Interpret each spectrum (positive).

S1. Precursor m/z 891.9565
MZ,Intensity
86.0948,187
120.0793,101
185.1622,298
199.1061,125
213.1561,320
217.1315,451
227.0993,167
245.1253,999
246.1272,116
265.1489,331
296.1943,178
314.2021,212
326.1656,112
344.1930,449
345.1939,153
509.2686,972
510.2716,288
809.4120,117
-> By mass alone: 86.0948 C5H12N+. Possible markers: 86.0948 (leucine or isoleucine immonium). Retention time: 270 s.

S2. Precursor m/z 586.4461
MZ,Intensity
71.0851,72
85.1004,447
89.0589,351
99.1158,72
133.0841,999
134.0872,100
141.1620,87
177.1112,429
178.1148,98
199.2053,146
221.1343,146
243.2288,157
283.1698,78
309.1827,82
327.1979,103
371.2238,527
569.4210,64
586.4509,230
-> Tentatively CCCCCCCCCCCOCCOCCOCCOCCOCCOCCOCCOCCOCCO or a related isomer (C29H60O10, [M+NH4]+). Class: Organooxygen compounds. Retention time: 416 s.
Fragment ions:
- 586.4509 = C29H64NO10+ (precursor)
- 569.4210 = C29H61O10+ (NH3 lost)
- 371.2238 = C16H35O9+
- 327.1979 = C14H31O8+
- 283.1698 = C19H23O2+
- 243.2288 = C15H31O2+
- 221.1343 = C17H17+
- 199.2053 = C13H27O+
- 177.1112 = C8H17O4+
- 141.1620 = C10H21+
- 133.0841 = C6H13O3+
- 99.1158 = C7H15+
- 89.0589 = C4H9O2+
- 85.1004 = C6H13+
- 71.0851 = C5H11+
Structure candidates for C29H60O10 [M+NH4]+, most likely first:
- CCCCCCCCCCCOCCOCCOCCOCCOCCOCCOCCOCCOCCO: 62%
- none of these: 38%

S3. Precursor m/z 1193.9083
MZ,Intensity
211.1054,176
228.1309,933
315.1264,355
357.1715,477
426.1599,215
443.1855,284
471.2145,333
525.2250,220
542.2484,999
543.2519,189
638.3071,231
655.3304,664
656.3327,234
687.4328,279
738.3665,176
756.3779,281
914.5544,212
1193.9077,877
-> Unknown. Retention time: 284 s.

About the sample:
Source: Solanum tuberosum
Acquired on: maXis
Preparation in this study: C18 reversed-phase UHPLC on a Bruker maXis Impact, positive polarity, LC-MS and LC-MS/MS.
Run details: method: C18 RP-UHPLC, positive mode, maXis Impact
Project: Food potato 2018
Accession: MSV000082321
